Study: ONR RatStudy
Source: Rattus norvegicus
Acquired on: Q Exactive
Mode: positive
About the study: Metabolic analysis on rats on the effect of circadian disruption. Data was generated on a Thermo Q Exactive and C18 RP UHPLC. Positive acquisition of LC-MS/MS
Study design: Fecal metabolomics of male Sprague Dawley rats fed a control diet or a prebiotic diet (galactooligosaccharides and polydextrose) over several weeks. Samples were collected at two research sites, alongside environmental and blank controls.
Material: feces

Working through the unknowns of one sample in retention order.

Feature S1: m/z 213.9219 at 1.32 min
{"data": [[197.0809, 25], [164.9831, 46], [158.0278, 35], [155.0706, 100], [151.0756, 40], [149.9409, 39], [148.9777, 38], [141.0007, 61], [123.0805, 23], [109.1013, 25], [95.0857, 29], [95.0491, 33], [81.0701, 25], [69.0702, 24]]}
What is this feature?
Unassigned.

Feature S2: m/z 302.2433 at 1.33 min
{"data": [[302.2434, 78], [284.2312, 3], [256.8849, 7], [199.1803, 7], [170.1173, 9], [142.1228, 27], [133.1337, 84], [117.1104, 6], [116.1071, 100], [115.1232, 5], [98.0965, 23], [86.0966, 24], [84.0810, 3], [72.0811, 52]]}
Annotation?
C15H32N3O3+; most likely C15H31N3O3 as [M+H]+. No structure assigned. Class: Carboxylic acids and derivatives. Estimated probability 0.85.
Peak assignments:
- 72.0811 C4H10N+
- 86.0966 C5H12N+
- 98.0965 C6H12N+
- 115.1232 C6H15N2+
- 116.1071 C6H14NO+
- 133.1337 C6H17N2O+
- 142.1228 C8H16NO+
- 170.1173 C9H16NO2+
- 199.1803 C11H23N2O+
- 302.2434 precursor

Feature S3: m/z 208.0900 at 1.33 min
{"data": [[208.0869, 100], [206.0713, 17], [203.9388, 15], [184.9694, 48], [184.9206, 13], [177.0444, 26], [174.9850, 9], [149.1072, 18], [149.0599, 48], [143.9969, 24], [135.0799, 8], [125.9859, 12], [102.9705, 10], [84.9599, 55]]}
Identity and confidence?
By mass alone: 149.1072 C9H13N2+.

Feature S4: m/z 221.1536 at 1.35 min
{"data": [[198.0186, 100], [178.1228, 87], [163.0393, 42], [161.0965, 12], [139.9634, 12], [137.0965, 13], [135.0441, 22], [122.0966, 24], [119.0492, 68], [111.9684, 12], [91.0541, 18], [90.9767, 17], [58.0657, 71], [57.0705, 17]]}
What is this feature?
C14H21O2+; most likely C14H20O2 as [M+H]+. No structure assigned. Much of the strong signal is not assigned to this ion.

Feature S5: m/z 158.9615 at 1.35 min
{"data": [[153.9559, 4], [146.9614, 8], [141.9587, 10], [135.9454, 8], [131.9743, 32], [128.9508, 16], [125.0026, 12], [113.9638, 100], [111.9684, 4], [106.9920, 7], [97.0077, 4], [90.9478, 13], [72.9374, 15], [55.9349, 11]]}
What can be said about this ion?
Likely inorganic or metal-containing ion. Estimated probability 0.80.

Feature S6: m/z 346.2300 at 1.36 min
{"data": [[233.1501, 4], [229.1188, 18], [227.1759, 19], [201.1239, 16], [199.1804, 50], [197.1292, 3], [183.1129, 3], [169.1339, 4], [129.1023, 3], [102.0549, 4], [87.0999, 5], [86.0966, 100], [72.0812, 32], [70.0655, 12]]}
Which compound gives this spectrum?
By mass alone: 86.0966 C5H12N+, 72.0812 C4H10N+, 70.0655 C4H8N+.

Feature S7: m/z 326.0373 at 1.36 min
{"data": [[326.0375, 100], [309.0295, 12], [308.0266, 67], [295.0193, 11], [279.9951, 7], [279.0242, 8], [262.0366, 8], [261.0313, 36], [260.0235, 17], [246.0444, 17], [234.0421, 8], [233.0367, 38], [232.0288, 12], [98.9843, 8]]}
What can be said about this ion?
Likely Urothion, CSc1c(C(O)CO)sc2nc3nc(N)[nH]c(=O)c3nc12 (C11H11N5O3S2, [M+H]+). Class: Pteridines and derivatives. Estimated probability 0.76.
Peak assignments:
- 232.0288 C9H6N5OS+ (C2H6O2S lost)
- 246.0444 C10H8N5OS+ (CH4O2S lost)
- 260.0235 C10H6N5O2S+ (CH6OS lost)
- 261.0313 C10H7N5O2S+•
- 279.0242 C10H9N5OS2+•
- 279.9951 C9H6N5O2S2+ (C2H6O lost)
- 295.0193 C10H9N5O2S2+•
- 308.0266 C11H10N5O2S2+ (H2O lost)
- 326.0375 precursor
Structure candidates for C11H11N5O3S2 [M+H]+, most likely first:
- Urothion, CSc1c(C(O)CO)sc2nc3nc(N)[nH]c(=O)c3nc12 (0.76)
- none of these (0.24)

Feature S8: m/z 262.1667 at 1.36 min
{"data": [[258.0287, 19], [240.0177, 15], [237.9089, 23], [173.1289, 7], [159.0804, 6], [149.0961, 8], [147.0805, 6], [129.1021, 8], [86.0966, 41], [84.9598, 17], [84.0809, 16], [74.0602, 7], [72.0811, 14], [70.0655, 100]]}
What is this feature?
By mass alone: 86.0966 C5H12N+, 84.0809 C5H10N+, 74.0602 C3H8NO+, 72.0811 C4H10N+, 70.0655 C4H8N+.

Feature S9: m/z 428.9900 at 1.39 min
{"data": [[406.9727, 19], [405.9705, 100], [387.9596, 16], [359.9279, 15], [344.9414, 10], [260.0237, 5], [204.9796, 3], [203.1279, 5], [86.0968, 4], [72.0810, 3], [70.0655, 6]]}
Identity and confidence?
Likely inorganic or metal-containing ion. Estimated probability 0.80.

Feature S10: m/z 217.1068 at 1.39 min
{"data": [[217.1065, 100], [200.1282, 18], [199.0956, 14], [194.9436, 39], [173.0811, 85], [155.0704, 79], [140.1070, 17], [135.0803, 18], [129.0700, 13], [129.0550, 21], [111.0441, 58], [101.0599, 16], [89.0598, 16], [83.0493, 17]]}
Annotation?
Losses from the precursor: H2O to 199.0956. By mass alone: 89.0598 C4H9O2+.

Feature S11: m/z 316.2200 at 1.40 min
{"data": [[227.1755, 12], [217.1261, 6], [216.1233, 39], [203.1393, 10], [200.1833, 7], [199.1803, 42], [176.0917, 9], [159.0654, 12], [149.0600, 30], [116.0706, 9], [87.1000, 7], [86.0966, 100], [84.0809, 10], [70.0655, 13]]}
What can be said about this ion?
By mass alone: 116.0706 C5H10NO2+, 86.0966 C5H12N+, 84.0809 C5H10N+, 70.0655 C4H8N+.

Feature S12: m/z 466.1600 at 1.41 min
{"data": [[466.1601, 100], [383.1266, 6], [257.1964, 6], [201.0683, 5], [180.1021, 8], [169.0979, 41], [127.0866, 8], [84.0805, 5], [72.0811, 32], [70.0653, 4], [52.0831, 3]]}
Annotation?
By mass alone: 84.0805 C5H10N+, 72.0811 C4H10N+, 70.0653 C4H8N+.

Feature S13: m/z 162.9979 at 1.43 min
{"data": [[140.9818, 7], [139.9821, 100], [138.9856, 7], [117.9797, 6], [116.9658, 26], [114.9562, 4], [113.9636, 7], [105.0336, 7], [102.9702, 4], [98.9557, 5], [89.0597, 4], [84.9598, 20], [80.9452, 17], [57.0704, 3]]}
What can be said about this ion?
Likely inorganic or metal-containing ion. Estimated probability 0.80.

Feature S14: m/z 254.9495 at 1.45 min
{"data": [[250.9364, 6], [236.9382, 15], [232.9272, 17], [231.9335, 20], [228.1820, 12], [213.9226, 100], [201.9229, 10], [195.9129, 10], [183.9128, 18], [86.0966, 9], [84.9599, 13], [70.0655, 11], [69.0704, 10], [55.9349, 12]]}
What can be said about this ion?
Likely inorganic or metal-containing ion. Estimated probability 0.80.

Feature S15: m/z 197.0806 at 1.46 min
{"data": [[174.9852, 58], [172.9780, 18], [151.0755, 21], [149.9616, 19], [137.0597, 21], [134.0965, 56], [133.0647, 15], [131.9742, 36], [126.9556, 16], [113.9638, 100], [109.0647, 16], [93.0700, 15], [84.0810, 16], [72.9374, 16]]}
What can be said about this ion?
Losses from the precursor: CH2O2 to 151.0755, C2H4O2 to 137.0597, CH2O2 + H2O to 133.0647. By mass alone: 134.0965 C9H12N+, 93.0700 C7H9+.
